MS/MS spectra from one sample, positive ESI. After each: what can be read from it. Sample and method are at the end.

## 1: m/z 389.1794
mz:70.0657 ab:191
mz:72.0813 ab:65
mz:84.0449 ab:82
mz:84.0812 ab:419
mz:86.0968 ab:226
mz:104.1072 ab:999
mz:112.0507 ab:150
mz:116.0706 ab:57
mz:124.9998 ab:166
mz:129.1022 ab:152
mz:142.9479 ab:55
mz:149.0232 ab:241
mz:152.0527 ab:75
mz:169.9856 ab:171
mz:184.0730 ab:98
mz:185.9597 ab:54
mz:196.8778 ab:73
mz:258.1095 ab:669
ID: Low-mass fragments fit 116.0706 C5H10NO2+, 112.0507 C4H6N3O+, 104.1072 C5H14NO+, 86.0968 C5H12N+, 84.0812 C5H10N+, 84.0449 C4H6NO+, 72.0813 C4H10N+, 70.0657 C4H8N+. Retention 21 s.

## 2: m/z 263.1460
mz:60.0814 ab:43 C3H10N+
mz:70.0657 ab:200 C4H8N+
mz:72.0813 ab:43 C4H10N+
mz:84.0448 ab:74 C4H6NO+
mz:84.0812 ab:113 C5H10N+
mz:85.0288 ab:287 C4H5O2+
mz:86.0968 ab:55 C5H12N+
mz:90.0553 ab:269 C3H8NO2+
mz:104.1072 ab:347 C5H14NO+
mz:116.0706 ab:43 C5H10NO2+
mz:118.0863 ab:43 C5H12NO2+
mz:122.0713 ab:193 C6H8N3+
mz:132.0767 ab:999 C4H10N3O2+
mz:144.0477 ab:53
mz:164.9299 ab:113
mz:200.1280 ab:52
mz:228.1226 ab:36
mz:246.1333 ab:59
ID: Composition C8H19N6O4+; not identified further. A better scan would help confirm this. Retention 22 s.

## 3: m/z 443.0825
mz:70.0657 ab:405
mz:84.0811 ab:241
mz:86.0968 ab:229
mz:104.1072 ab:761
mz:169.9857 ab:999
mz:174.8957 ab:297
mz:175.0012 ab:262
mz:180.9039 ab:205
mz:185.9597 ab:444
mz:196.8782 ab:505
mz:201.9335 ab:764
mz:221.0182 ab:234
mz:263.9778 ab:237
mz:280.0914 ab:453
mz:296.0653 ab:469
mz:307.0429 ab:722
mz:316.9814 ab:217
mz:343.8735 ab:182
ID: Reads as inorganic or metal-containing ion. A better scan would help confirm this. Retention 21 s.

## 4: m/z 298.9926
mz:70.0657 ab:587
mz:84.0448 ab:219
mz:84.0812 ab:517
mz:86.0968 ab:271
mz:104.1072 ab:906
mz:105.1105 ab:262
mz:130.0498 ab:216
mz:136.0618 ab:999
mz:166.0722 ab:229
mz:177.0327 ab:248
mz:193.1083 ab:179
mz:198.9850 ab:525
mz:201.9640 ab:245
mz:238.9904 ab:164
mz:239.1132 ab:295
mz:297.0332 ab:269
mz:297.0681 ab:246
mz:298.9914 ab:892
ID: Low-mass fragments fit 86.0968 C5H12N+, 84.0812 C5H10N+, 84.0448 C4H6NO+, 70.0657 C4H8N+. Retention 22 s.

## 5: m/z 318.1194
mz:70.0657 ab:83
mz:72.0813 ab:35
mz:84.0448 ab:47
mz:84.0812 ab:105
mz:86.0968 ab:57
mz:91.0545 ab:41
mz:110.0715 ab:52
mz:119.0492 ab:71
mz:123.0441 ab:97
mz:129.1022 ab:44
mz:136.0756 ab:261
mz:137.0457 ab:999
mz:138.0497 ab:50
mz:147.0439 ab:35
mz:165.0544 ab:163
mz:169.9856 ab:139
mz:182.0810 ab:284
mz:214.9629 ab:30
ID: Low-mass fragments fit 110.0715 C5H8N3+, 86.0968 C5H12N+, 84.0812 C5H10N+, 70.0657 C4H8N+. Formula candidates: C14H16N5O4+ (82% of fragment height). Retention 23 s.

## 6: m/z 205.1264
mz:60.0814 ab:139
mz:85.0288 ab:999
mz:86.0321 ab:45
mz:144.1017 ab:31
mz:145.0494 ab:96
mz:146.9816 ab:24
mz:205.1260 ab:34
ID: Composition C9H18NO4+; not identified further. The selected precursor is its M+1 isotope peak. Retention 21 s.

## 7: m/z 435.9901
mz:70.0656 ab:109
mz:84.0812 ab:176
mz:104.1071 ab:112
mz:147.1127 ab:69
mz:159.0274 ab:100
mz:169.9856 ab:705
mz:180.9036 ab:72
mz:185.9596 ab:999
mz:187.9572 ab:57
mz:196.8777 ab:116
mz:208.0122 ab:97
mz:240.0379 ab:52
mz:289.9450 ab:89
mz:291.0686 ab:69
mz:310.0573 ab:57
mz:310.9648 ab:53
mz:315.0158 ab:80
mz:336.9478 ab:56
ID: Reads as inorganic or metal-containing ion. Retention 21 s.

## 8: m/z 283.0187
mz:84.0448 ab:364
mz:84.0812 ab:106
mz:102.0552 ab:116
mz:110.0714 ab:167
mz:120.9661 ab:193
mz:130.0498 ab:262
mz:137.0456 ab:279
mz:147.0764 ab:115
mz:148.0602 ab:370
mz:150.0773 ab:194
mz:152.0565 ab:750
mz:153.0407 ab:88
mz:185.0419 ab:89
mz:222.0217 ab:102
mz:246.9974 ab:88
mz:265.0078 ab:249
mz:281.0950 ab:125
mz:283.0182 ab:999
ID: Mass differences fit 2 H2O to 246.9974, H3PO4 to 185.0419, C6H10O5 to 120.9661. Retention 22 s.

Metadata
Organism or sample type: Mus musculus
Instrument: Q Exactive Plus
Run details: time: 17 days after infection; strain: C3H/HeJ; method: C8 column, positive mode, Q Exactive Plus; health: acute Chagas disease; treatment: infected, vehicle (water); material: oesophagus
Study: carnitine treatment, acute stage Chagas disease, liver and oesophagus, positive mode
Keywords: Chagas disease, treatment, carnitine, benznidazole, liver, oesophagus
